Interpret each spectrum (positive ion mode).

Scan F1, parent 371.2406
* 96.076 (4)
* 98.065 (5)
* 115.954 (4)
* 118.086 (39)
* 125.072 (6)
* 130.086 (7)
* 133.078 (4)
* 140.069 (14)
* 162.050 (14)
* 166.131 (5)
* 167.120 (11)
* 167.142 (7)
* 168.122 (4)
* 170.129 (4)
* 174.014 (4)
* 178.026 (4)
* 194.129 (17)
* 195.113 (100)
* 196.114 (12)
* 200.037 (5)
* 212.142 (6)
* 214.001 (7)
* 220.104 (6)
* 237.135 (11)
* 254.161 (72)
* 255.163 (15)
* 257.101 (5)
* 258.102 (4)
Low-mass fragments fit 125.072 C6H9N2O+, 118.086 C5H12NO2+. Observed at 0.3 min.

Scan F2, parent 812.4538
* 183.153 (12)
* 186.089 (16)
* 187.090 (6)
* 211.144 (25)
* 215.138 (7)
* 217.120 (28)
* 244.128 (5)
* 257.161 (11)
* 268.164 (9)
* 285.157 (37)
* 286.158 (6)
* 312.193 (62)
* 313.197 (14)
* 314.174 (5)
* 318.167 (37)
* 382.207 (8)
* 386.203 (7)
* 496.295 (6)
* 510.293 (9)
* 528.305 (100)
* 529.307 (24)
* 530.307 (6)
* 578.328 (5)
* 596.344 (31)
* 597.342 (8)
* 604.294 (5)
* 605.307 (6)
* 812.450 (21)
Likely formula C36H61N9O12 ([M+H]+, ion C36H62N9O12+). Estimated probability 0.78. Observed at 3.2 min.
Fragment ions: 211.144 C11H19N2O2+; 215.138 C10H19N2O3+; 257.161 C11H21N4O3+; 314.174 C19H24NO3+; 812.450 C36H62N9O12+ (precursor)

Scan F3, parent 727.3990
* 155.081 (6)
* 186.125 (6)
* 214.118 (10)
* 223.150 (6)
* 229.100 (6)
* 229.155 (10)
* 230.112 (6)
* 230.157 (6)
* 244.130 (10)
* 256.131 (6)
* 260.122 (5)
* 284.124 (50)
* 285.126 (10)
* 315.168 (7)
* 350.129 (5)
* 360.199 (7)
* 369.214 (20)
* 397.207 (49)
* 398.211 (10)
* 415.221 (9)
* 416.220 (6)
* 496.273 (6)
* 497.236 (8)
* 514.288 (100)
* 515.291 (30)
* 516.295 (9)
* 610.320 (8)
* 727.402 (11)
Best ion formula, uncertain: C32H55N8O11+. Estimated probability 0.88. Observed at 3.5 min.
Fragment ions: 155.081 C7H11N2O2+; 214.118 C9H16N3O3+; 223.150 C6H19N6O3+; 229.155 C11H21N2O3+; 727.402 C32H55N8O11+ (precursor)

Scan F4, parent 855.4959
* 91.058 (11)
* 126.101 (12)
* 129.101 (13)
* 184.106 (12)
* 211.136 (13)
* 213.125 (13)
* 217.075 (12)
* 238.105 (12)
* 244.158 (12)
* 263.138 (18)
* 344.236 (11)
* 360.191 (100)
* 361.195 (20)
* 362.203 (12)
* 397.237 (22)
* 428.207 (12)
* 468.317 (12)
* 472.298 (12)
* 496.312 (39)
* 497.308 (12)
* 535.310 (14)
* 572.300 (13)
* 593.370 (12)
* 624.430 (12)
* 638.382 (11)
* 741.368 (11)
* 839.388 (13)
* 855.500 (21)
Best ion formula, uncertain: C43H67N8O10+. Estimated probability 0.57. Observed at 4.2 min.
Fragment ions: 126.101 C6H12N3+; 129.101 C6H13N2O+; 263.138 C14H19N2O3+; 344.236 C25H30N+; 855.500 C43H67N8O10+ (precursor)

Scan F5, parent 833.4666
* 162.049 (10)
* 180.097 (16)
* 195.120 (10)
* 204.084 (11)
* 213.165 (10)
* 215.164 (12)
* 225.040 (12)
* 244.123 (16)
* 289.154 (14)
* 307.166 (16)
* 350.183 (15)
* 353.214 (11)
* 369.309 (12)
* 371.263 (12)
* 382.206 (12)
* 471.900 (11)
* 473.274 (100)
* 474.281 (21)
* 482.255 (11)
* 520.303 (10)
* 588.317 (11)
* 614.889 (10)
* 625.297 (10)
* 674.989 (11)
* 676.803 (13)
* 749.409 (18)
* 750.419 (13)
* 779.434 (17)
Mass differences fit 3 H2O to 779.434. Observed at 4.3 min.

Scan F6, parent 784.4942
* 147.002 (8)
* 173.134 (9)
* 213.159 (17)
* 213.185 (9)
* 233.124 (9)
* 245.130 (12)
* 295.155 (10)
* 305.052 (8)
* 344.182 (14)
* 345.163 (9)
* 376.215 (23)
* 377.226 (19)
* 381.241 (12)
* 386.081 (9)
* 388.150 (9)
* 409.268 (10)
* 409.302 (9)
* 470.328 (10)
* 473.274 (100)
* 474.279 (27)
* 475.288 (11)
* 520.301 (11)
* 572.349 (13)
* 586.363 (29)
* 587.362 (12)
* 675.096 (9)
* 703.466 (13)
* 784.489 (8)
Likely formula C41H65N7O8 ([M+H]+, ion C41H66N7O8+). A better scan would help confirm this. Estimated probability 0.74. Observed at 4.7 min.
Fragment ions: 213.159 C11H21N2O2+; 213.185 C13H25O2+; 233.124 C8H17N4O4+; 245.130 C19H17+; 305.052 C12H9N4O6+; 703.466 C38H63N4O8+; 784.489 C41H66N7O8+ (precursor)

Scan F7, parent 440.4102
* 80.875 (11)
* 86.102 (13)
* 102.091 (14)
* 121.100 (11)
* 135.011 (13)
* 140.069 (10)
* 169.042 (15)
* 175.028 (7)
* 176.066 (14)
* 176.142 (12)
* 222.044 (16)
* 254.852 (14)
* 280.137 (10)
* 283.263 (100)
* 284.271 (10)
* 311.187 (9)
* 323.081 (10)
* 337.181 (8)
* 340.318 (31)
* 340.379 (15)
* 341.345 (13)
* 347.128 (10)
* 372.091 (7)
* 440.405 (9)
Best ion formula, uncertain: C27H54NO3+. A better scan would help confirm this. Estimated probability 0.74. Observed at 7.7 min.
Fragment ions: 102.091 C5H12NO+; 121.100 C9H13+; 140.069 C7H10NO2+; 176.142 C12H18N+; 283.263 C18H35O2+; 340.318 C21H42NO2+; 440.405 C27H54NO3+ (precursor)

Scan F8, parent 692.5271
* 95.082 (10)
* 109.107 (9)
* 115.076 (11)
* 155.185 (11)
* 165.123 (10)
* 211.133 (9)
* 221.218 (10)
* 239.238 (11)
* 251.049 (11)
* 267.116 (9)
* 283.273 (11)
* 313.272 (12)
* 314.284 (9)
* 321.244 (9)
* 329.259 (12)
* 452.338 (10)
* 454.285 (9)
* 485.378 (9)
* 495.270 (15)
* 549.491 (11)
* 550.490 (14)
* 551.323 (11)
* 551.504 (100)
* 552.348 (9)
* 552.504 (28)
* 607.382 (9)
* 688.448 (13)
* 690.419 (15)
Best ion formula, uncertain: C37H75NO8P+. Class: Glycerophospholipids. Estimated probability 0.68. Observed at 9.7 min.
Fragment ions: 115.076 C6H11O2+; 211.133 C12H19O3+; 239.238 C16H31O+; 313.272 C19H37O3+; 314.284 C22H36N+; 485.378 C28H54O4P+; 550.490 C31H69NO4P+; 551.504 C35H67O4+

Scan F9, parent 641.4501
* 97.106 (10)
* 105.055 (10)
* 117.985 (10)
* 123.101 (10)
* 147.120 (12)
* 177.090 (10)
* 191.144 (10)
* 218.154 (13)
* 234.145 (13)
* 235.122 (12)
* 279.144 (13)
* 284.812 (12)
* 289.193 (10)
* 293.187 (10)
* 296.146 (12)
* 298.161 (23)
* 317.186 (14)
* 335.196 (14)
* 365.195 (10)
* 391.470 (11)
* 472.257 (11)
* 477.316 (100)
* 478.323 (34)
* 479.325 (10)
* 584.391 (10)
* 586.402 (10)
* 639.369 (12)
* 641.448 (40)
Low-mass fragments fit 105.055 C4H9O3+. Observed at 9.7 min.

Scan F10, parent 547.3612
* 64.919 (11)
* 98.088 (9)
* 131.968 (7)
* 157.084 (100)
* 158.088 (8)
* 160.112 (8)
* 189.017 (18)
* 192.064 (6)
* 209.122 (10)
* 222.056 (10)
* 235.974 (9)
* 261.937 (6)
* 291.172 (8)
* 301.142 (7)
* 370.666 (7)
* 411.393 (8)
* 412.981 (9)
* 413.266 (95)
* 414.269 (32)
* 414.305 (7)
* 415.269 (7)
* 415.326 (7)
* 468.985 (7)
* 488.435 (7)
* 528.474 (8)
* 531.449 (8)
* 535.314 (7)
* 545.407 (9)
Low-mass fragments fit 160.112 C11H14N+. Observed at 9.8 min.

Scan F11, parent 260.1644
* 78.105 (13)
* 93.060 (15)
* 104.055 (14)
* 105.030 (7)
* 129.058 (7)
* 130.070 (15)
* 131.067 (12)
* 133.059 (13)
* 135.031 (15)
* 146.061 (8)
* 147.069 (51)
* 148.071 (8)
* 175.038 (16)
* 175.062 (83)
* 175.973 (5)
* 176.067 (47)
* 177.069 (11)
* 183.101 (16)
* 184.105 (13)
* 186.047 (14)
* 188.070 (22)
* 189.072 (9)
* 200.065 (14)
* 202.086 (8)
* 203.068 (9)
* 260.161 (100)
[M+H]+ of C16H21NO2; a weak lead is 2-heptyl-3-hydroxy-4(1H)-Quinolone, CCCCCCCc1nc2ccccc2c(O)c1O or something close to it. Observed at 10.1 min.

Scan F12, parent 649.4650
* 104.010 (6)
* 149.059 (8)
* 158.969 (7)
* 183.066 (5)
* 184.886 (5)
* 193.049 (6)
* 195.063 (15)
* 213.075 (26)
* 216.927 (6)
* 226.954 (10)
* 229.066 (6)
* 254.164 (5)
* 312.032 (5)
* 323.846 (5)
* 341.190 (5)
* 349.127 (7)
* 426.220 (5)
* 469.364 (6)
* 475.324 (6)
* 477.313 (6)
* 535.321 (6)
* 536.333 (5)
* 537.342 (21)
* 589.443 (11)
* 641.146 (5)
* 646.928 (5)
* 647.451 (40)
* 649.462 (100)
Mass differences fit C2H4O2 to 589.443. Tentative formulas, best first: C36H66NaO8+ 0.24. Observed at 11.2 min.

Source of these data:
Organism listed for the study: Homo sapiens
Mass spectrometer: maXis
Preparation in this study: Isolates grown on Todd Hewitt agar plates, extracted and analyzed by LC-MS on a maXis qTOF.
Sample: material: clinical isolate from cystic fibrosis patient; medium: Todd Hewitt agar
Title: CF Strains Todd Hewitt Agar
